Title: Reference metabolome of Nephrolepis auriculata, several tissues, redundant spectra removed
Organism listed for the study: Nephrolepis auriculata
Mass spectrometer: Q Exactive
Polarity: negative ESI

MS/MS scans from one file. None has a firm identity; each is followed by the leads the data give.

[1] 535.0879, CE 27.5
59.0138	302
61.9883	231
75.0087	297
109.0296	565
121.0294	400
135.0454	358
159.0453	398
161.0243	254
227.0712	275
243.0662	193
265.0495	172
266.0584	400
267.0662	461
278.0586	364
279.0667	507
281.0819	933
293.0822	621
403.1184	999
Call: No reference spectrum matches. No confident formula. By mass alone: 121.0294 C7H5O2-, 109.0296 C6H5O2-, 75.0087 C2H3O3-, 59.0138 C2H3O2-.

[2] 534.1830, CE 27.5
59.0138	195	C2H3O2-
71.0138	46	C3H3O2-
75.0087	171	C2H3O3-
109.0296	182	C6H5O2-
110.0330	49
135.0451	42	C8H7O2-
138.0562	999	C7H8NO2-
145.0295	37
159.0452	47	C10H7O2-
161.0244	69	C9H5O3-
177.0194	95	C9H5O4-
185.0243	56
295.0616	87
296.0648	181
300.1086	81
414.1414	103	C18H24NO10- loss of C4H8O4
432.1514	317	C18H26NO11- loss of C4H6O3
458.1177	130
Call: Best ion formula, uncertain: C22H32NO14-. Estimated probability 0.59.

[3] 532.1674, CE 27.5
59.0138	40	C2H3O2-
75.0087	28
106.0663	999	C7H8N-
107.0696	30
150.0561	932	C8H8NO2-
151.0595	33
164.0717	70	C9H10NO2-
192.0669	37
194.0459	34
236.0566	27
279.0300	52
280.0339	70
281.0414	22
370.1143	678
371.1174	52
412.1256	46	C18H22NO10- loss of C4H8O4
456.0808	44
Call: Best ion formula, uncertain: C22H30NO14-. Estimated probability 0.59.

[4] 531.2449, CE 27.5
59.0138	735	C2H3O2-
61.9884	133
69.0346	125	C4H5O-
71.0139	182	C3H3O2-
73.0296	115	C3H5O2-
75.0088	282	C2H3O3-
85.0295	78	C4H5O2-
89.0245	90	C3H5O3-
101.0245	167	C4H5O3-
113.0246	75	C5H5O3-
145.0298	199	C9H5O2-
191.1445	67	C13H19O-
217.1234	63	C14H17O2-
235.1340	999	C14H19O3-
236.1370	63
253.0929	264	C9H17O8-
279.0300	135
309.2068	53
Call: Best ion formula, uncertain: C25H39O12-. Estimated probability 0.77.

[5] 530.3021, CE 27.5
78.9591	171
152.9957	26
168.0431	28
224.0694	75
255.2332	999	C16H31O2-
256.2364	64
480.3099	611
481.3134	64
Call: Likely the lipid LPC 16:0 (C24H50NO7P, [M+Cl]-). Estimated probability 0.85.

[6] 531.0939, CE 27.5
75.0088	170	C2H3O3-
109.0296	46	C6H5O2-
145.0297	142	C9H5O2-
175.0402	89	C10H7O3-
195.0452	47	C13H7O2-
213.0559	64	C13H9O3-
223.0402	60
251.0350	132
252.0426	83
253.0505	60	C15H9O4-
269.0458	48	C15H9O5-
279.0299	999
280.0365	179
281.0450	106
293.0462	43	C17H9O5-
429.0983	44	C25H17O7- loss of C3H2O4
455.0773	363	C26H15O8- loss of C2H4O3
456.0797	48
Call: Best ion formula, uncertain: C28H19O11-. Estimated probability 0.86.

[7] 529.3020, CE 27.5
59.0139	170	C2H3O2-
71.0138	102	C3H3O2-
83.0139	20
85.0296	23
87.0088	27
89.0246	91	C3H5O3-
101.0244	111	C4H5O3-
113.0246	61	C5H5O3-
119.0504	63	C8H7O-
161.0453	48	C6H9O5-
195.1388	99	C12H19O2-
223.1342	66	C13H19O3-
253.0931	455	C9H17O8-
254.0963	22
275.2016	59	C18H27O2-
291.1972	23
293.2126	999	C18H29O3-
294.2154	86
Call: Tentatively the lipid MGMG 18:3;O (C27H46O10, [M-H]-). Estimated probability 0.59.

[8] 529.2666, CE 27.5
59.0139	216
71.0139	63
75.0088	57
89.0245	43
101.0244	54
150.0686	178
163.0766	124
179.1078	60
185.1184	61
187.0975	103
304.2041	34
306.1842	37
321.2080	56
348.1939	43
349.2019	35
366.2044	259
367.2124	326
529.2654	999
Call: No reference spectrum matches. Tentative formulas, best first: C27H37N4O7- 0.09. By mass alone: 101.0244 C4H5O3-, 89.0245 C3H5O3-, 75.0088 C2H3O3-, 71.0139 C3H3O2-, 59.0139 C2H3O2-.

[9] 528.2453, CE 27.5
61.9883	999
133.0298	97	C8H5O2-
134.0382	20
135.0456	58	C8H7O2-
161.0246	470	C9H5O3-
179.0353	21
229.1812	43	C13H25O3-
373.2024	231	C22H29O5- loss of C3H9NO6
391.2130	65	C22H31O6- loss of C3H7NO5
465.2491	659
466.2523	63
Call: Best ion formula, uncertain: C25H38NO11-. Estimated probability 0.51.

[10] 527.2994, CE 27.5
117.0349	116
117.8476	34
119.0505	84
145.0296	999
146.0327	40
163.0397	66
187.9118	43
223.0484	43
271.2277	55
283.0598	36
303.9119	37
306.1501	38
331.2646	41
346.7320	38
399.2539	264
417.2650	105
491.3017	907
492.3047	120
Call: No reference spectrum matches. No confident formula.

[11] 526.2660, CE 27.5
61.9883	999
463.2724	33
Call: Best ion formula, uncertain: C26H40NO10-. Estimated probability 0.83.

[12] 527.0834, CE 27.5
75.0088	221	C2H3O3-
109.0295	21
131.0503	59	C9H7O-
133.0297	152	C8H5O2-
135.0453	104	C8H7O2-
158.0372	35
159.0453	999	C10H7O2-
160.0486	32
161.0246	824	C9H5O3-
162.0278	30
201.0558	376	C12H9O3-
202.0598	20
237.0403	221	C11H9O6-
245.0456	831	C13H9O5-
246.0491	27
Call: Best ion formula, uncertain: C25H19O13-. Estimated probability 0.76.
Ranked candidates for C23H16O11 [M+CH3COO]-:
cromolyn, O=C(O)c1cc(=O)c2c(OCC(O)COc3cccc4oc(C(=O)O)cc(=O)c34)cccc2o1, p=0.13
something else, p=0.87

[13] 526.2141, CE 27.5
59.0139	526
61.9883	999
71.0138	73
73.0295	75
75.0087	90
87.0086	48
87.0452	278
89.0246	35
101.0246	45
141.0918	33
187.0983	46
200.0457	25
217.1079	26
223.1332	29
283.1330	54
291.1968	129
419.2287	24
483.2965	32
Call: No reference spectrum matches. No confident formula. By mass alone: 87.0452 C4H7O2-, 75.0087 C2H3O3-, 73.0295 C3H5O2-, 71.0138 C3H3O2-, 59.0139 C2H3O2-.

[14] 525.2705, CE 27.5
59.0138	999	C2H3O2-
61.9884	152
71.0139	278	C3H3O2-
73.0296	302	C3H5O2-
75.0088	102	C2H3O3-
83.0140	80	C4H3O2-
87.0088	398	C3H3O3-
89.0246	68	C3H5O3-
96.9602	41
101.0243	274	C4H5O3-
113.0246	109	C5H5O3-
119.0349	48	C4H7O4-
125.0245	81	C6H5O3-
167.0711	46	C9H11O3-
289.1813	226	C18H25O3-
437.3315	87
465.2897	40
481.3190	220
Call: Best ion formula, uncertain: C27H41O10-. Estimated probability 0.81.

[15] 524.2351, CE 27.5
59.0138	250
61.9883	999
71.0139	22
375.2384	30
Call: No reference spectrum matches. Tentative formulas, best first: C26H40NO6P2- 0.10. By mass alone: 59.0138 C2H3O2-.

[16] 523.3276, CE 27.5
59.0138	76	C2H3O2-
71.0140	23	C3H3O2-
123.0817	52	C8H11O-
135.0818	28	C9H11O-
149.0609	39	C9H9O2-
150.0687	114	C9H10O2-•
153.0926	26	C9H13O2-
162.0687	565	C10H10O2-•
163.0765	93	C10H11O2-
176.0841	64	C11H12O2-•
177.0922	202	C11H13O2-
261.1862	21
287.2024	32	C19H27O2-
345.2282	380
346.2318	27
505.3177	258	C29H45O7- loss of H2O
506.3214	30
523.3289	999	C29H47O8- (precursor)
Call: Best ion formula, uncertain: C29H47O8-. Estimated probability 0.79.

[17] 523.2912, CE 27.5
59.0139	150	C2H3O2-
61.9884	61
97.0661	45	C6H9O-
109.0660	173	C7H9O-
123.0818	83	C8H11O-
135.0818	188	C9H11O-
136.0530	73
138.0688	64
148.0532	81
149.0612	48	C9H9O2-
153.0922	322	C9H13O2-
163.0765	70	C10H11O2-
217.1083	999	C10H17O5-
218.1120	41
341.1960	57
487.2685	45
505.2799	161
523.2902	653	C28H43O9- (precursor)
Call: Best ion formula, uncertain: C28H43O9-. Estimated probability 0.59.

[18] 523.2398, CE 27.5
59.0139	169	C2H3O2-
71.0139	207	C3H3O2-
75.0088	87	C2H3O3-
89.0245	131	C3H5O3-
101.0245	90	C4H5O3-
109.0297	109	C6H5O2-
121.0295	176	C7H5O2-
122.0377	114	C7H6O2-•
135.0454	96	C8H7O2-
147.0449	76	C9H7O2-
165.0560	247	C9H9O3-
179.0716	125	C10H11O3-
185.0244	90
346.1408	90
361.1659	999	C20H25O6- loss of C3H14O7
362.1688	82
429.0983	96
463.2187	400	C21H35O11- loss of C2H4O2
Call: Best ion formula, uncertain: C23H39O13-. Estimated probability 0.78.

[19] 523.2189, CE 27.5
59.0138	20
61.9884	42
71.0139	29
93.0344	20
109.0296	55	C6H5O2-
121.0296	134	C7H5O2-
122.0376	112	C7H6O2-•
123.0451	20
135.0457	29
137.0248	23
147.0452	55	C9H7O2-
165.0558	225	C9H9O3-
179.0715	87	C10H11O3-
315.1235	20
346.1422	91
361.1657	999	C20H25O6- loss of C6H10O5
362.1694	83
463.2176	52
Call: Tentatively Secoisolariciresinol monoglucoside, COc1cc(CC(CO)C(COC2OC(CO)C(O)C(O)C2O)Cc2ccc(O)c(OC)c2)ccc1O or a related isomer (C26H36O11, [M-H]-). Estimated probability 0.55.
Ranked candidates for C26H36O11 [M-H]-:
Secoisolariciresinol monoglucoside, COc1cc(CC(CO)C(COC2OC(CO)C(O)C(O)C2O)Cc2ccc(O)c(OC)c2)ccc1O, p=0.55
something else, p=0.45

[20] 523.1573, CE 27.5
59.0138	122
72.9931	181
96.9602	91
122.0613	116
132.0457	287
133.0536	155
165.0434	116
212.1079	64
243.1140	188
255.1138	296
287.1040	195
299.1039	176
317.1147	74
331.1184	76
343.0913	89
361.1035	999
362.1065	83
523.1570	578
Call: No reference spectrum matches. No confident formula. By mass alone: 132.0457 C8H6NO-, 122.0613 C7H8NO-, 72.9931 C2HO3-, 59.0138 C2H3O2-.

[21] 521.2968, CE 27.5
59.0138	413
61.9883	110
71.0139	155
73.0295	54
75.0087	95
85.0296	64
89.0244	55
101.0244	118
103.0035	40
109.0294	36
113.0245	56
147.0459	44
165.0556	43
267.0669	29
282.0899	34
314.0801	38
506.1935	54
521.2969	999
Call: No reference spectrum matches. Tentative formulas, best first: C25H45O11- 0.84. Under C25H45O11-: assigned ions: 267.0669 C16H11O4-, 165.0556 C9H9O3-, 147.0459 C9H7O2-, 113.0245 C5H5O3-, 109.0294 C6H5O2-, 103.0035 C3H3O4-, 101.0244 C4H5O3-, 89.0244 C3H5O3-, 85.0296 C4H5O2-, 75.0087 C2H3O3-, 73.0295 C3H5O2-, 71.0139 C3H3O2-, 59.0138 C2H3O2-.

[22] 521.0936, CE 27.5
59.0137	25
60.9931	155	CHO3-
88.9881	999	C2HO4-
280.0374	25
445.0932	22
Call: Best ion formula, uncertain: C23H21O14-. Estimated probability 0.52.

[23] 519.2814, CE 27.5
59.0138	999	C2H3O2-
71.0139	86	C3H3O2-
73.0295	29
85.0294	24
89.0246	48	C3H5O3-
101.0246	70	C4H5O3-
113.0245	39
161.0461	20
399.2386	98
417.2493	119
459.2596	40
Call: Best ion formula, uncertain: C25H43O11-. Estimated probability 0.84.

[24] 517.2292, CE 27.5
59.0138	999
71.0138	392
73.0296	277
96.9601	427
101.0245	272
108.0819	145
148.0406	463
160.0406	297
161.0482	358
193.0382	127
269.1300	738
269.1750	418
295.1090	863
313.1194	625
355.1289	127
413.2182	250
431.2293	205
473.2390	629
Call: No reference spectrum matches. No confident formula. Losses from the precursor: C3H2O3 to 431.2293. By mass alone: 148.0406 C8H6NO2-, 108.0819 C7H10N-, 101.0245 C4H5O3-, 73.0296 C3H5O2-, 71.0138 C3H3O2-, 59.0138 C2H3O2-.

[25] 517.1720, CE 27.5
59.0138	246	C2H3O2-
61.9883	154
71.0138	49	C3H3O2-
73.0297	48	C3H5O2-
101.0244	47	C4H5O3-
235.0773	57	C16H11O2-
251.0714	255	C16H11O3-
263.0714	110	C17H11O3-
264.0793	47
279.0665	290	C17H11O4-
294.0895	72
295.0615	118	C17H11O5-
307.0614	58	C18H11O5-
322.0844	100
323.0563	321	C18H11O6- loss of C8H18O5
338.0798	253	C19H14O6-•
353.1031	999
354.1066	83
Call: Best ion formula, uncertain: C26H29O11-. Estimated probability 0.76.
